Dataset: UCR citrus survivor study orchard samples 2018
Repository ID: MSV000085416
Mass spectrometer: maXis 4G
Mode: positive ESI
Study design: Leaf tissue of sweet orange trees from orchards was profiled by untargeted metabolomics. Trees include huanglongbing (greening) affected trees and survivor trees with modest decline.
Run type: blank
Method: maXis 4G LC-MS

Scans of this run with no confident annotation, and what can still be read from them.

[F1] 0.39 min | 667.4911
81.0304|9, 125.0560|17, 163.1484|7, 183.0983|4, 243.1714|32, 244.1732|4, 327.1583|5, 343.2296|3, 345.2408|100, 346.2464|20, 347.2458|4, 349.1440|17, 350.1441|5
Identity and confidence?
Best ion formula, uncertain: C40H68NaO6+. (p = 0.57).
Peaks: 81.0304 = C3H6NaO+; 163.1484 = C12H19+; 183.0983 = C8H16NaO3+; 243.1714 = C15H24NaO+; 327.1583 = C20H23O4+

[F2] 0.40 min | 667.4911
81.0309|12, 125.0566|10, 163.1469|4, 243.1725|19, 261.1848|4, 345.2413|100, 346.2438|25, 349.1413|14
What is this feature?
Best ion formula, uncertain: C40H68NaO6+. (p = 0.57).
Peaks: 81.0309 = C3H6NaO+; 125.0566 = C5H10NaO2+; 243.1725 = C15H24NaO+

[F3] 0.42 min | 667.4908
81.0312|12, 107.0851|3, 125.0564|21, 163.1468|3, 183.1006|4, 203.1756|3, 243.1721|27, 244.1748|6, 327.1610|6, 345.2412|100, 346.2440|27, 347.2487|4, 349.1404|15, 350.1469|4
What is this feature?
Best ion formula, uncertain: C40H68NaO6+. (p = 0.57).
Peaks: 81.0312 = C3H6NaO+; 125.0564 = C5H10NaO2+; 243.1721 = C15H24NaO+

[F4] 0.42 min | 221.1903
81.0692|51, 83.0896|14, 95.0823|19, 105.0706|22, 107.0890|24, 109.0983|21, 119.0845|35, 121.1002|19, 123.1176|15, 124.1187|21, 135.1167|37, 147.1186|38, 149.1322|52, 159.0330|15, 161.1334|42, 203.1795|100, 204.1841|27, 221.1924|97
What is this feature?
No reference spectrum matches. Candidate ion formulas, none certain: C15H25O+ (score 0.89, explains 38%). If C15H25O+: fragments: 203.1795 C15H23+, 149.1322 C11H17+, 135.1167 C10H15+, 123.1176 C9H15+, 121.1002 C9H13+, 119.0845 C9H11+, 105.0706 C8H9+, 81.0692 C6H9+. Precursor loses H2O to 203.1795.

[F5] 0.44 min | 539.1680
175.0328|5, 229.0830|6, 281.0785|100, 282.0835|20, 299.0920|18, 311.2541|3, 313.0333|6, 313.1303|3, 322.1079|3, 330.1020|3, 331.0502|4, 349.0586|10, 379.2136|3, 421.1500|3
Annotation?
Best ion formula, uncertain: C30H28NaO8+. (p = 0.86).
Peaks: 229.0830 = C12H14NaO3+; 281.0785 = C15H14NaO4+; 299.0920 = C17H15O5+

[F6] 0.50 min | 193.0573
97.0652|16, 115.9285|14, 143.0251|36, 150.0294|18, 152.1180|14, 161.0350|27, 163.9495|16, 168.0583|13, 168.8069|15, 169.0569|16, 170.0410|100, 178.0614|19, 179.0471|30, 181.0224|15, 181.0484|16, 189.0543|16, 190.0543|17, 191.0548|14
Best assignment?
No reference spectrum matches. Formula: undetermined. Low-mass fragments fit 150.0294 C6H4N3O2+, 97.0652 C6H9O+.

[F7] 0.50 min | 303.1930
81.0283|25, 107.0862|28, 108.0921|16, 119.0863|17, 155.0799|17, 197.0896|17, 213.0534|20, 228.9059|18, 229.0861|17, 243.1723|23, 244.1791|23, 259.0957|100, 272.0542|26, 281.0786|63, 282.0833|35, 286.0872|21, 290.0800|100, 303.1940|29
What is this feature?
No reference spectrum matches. Formula: undetermined. Precursor loses C2H4O2 to 243.1723. Low-mass fragments fit 119.0863 C9H11+, 107.0862 C8H11+.

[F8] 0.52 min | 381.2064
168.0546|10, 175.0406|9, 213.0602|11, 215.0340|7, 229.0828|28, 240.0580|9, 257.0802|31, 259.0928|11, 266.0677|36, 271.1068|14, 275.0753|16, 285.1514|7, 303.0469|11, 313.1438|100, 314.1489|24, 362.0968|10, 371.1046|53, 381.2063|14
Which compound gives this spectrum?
Best ion formula, uncertain: C24H29O4+.

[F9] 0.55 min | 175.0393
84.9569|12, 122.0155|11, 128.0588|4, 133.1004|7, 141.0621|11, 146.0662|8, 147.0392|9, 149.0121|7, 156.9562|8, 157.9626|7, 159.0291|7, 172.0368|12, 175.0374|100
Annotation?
Best ion formula, uncertain: C10H7O3+. This scan alone may not settle the call.

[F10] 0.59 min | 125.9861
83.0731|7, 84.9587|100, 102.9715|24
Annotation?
Reads as calcium adduct ion (CaC3H4NO2+). This scan alone may not settle the call. (p = 0.83)

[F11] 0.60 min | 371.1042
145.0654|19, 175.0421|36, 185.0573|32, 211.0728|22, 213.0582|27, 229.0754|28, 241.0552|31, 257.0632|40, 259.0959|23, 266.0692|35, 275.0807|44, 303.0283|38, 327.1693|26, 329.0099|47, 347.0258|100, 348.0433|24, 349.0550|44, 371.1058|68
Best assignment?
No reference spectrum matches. Formula: undetermined.

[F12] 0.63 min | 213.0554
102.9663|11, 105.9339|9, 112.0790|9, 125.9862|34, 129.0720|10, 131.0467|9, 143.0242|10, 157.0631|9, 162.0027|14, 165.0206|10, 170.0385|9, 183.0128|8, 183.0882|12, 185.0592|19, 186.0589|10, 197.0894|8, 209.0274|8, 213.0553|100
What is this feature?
Best ion formula, uncertain: C13H9O3+. Possibly formed in the source.

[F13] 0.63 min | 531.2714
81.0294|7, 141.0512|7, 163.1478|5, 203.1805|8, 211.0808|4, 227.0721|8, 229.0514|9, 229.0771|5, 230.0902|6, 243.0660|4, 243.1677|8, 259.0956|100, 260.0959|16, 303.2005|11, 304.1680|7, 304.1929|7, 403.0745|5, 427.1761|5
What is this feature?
Best ion formula, uncertain: C31H40NaO6+. This scan alone may not settle the call. (p = 0.78).
Peaks: 141.0512 = C5H10NaO3+; 163.1478 = C12H19+; 243.0660 = C14H11O4+; 259.0956 = C15H15O4+

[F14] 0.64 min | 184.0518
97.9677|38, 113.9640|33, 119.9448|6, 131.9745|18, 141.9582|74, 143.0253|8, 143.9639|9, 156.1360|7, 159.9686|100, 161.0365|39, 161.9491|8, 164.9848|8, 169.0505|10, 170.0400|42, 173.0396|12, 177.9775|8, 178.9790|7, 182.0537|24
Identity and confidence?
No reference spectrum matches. Formula: undetermined.

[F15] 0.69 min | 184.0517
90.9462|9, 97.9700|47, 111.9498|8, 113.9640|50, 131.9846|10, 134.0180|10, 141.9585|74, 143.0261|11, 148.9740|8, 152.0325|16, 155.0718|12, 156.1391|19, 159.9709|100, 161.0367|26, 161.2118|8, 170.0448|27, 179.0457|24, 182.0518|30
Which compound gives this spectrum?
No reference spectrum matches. Formula: undetermined.

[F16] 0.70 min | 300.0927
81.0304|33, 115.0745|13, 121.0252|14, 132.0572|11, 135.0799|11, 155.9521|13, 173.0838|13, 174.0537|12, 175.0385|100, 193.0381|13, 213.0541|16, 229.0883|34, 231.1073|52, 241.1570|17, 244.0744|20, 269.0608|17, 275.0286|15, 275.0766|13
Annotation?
Best ion formula, uncertain: C15H16NaO5+. The selected precursor is its M+1 isotope peak.

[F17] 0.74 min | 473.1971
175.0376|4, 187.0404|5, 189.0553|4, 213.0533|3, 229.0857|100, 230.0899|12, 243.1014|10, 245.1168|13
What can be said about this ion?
Best ion formula, uncertain: C29H29O6+. (p = 0.55).
Peaks: 189.0553 = C11H9O3+; 229.0857 = C14H13O3+; 243.1014 = C15H15O3+; 245.1168 = C15H17O3+

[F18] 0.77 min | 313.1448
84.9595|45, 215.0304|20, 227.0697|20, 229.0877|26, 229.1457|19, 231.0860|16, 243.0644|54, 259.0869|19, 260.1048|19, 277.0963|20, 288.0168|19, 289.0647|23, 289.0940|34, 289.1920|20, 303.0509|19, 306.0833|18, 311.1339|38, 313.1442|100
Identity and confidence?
Best ion formula, uncertain: C19H21O4+. This scan alone may not settle the call. Much of the strong signal is not assigned to this ion.

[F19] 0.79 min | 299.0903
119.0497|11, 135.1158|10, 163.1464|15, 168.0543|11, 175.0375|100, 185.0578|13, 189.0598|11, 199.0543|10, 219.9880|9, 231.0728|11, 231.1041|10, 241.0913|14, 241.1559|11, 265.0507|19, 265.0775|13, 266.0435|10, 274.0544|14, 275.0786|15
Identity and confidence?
Best ion formula, uncertain: C15H16NaO5+. This scan alone may not settle the call.

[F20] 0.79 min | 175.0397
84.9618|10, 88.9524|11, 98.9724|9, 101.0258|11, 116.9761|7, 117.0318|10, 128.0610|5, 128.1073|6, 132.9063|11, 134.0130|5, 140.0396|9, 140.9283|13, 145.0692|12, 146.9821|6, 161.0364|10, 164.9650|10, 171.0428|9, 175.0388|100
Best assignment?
Best ion formula, uncertain: C10H7O3+. This scan alone may not settle the call.

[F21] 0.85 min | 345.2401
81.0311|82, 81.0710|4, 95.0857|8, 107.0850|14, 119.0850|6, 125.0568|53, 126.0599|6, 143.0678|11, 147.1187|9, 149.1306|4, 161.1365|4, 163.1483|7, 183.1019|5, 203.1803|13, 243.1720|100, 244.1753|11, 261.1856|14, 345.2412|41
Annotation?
C20H34NaO3+; most likely C20H34O3 as [M+Na]+. No structure assigned. (p = 0.84).
Peaks: 81.0311 = C3H6NaO+; 95.0857 = C7H11+; 107.0850 = C8H11+; 119.0850 = C9H11+; 125.0568 = C5H10NaO2+; 143.0678 = C5H12NaO3+; 163.1483 = C12H19+; 183.1019 = C10H15O3+; 203.1803 = C15H23+; 243.1720 = C15H24NaO+; 261.1856 = C17H25O2+; 345.2412 = precursor
Chance of each structure for C20H34O3 [M+Na]+: 0.11 CC(C)CC(=O)OC1CC2(C)OC(C)(C)C1CC1C(C)CCC12; 0.05 CC1=CCC2(C)CCC(O)(C(C)C)C2C(OC(=O)CC(C)C)C1; 0.04 CCC(C)C(=O)OC(C)(C)C12CC3CC(C1)C(C(C)(C)O)(C3)C2; 0.80 none of these

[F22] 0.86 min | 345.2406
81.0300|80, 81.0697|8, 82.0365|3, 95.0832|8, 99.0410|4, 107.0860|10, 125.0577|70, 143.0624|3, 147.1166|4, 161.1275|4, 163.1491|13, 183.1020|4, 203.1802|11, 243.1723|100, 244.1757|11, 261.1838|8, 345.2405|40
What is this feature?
C20H34NaO3+; most likely C20H34O3 as [M+Na]+. No structure assigned. (p = 0.85).
Peaks: 81.0300 = C3H6NaO+; 81.0697 = C6H9+; 107.0860 = C8H11+; 125.0577 = C5H10NaO2+; 183.1020 = C10H15O3+; 203.1802 = C15H23+; 243.1723 = C15H24NaO+; 261.1838 = C17H25O2+; 345.2405 = precursor
Chance of each structure for C20H34O3 [M+Na]+: 0.11 CC(C)CC(=O)OC1CC2(C)OC(C)(C)C1CC1C(C)CCC12; 0.05 CC1=CCC2(C)CCC(O)(C(C)C)C2C(OC(=O)CC(C)C)C1; 0.04 CCC(C)C(=O)OC(C)(C)C12CC3CC(C1)C(C(C)(C)O)(C3)C2; 0.80 none of these

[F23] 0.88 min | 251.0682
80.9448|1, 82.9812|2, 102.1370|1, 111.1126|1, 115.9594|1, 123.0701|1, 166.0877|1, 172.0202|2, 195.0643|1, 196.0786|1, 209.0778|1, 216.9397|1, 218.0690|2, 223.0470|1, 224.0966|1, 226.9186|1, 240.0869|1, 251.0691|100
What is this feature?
Best ion formula, uncertain: C14H12NaO3+. Possibly formed in the source.

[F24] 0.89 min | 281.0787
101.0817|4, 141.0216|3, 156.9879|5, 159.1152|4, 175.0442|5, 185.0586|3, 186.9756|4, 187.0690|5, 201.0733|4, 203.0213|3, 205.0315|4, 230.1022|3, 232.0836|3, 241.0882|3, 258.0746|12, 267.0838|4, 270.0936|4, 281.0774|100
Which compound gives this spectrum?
Best ion formula, uncertain: C15H14NaO4+. This scan alone may not settle the call.

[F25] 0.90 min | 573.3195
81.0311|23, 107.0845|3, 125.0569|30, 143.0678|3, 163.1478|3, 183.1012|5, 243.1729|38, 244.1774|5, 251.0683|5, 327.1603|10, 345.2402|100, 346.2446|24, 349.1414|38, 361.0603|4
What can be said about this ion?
Best ion formula, uncertain: C34H46NaO6+. (p = 0.57).
Peaks: 81.0311 = C3H6NaO+; 125.0569 = C5H10NaO2+; 183.1012 = C10H15O3+; 251.0683 = C14H12NaO3+; 327.1603 = C20H23O4+; 345.2402 = C20H34NaO3+
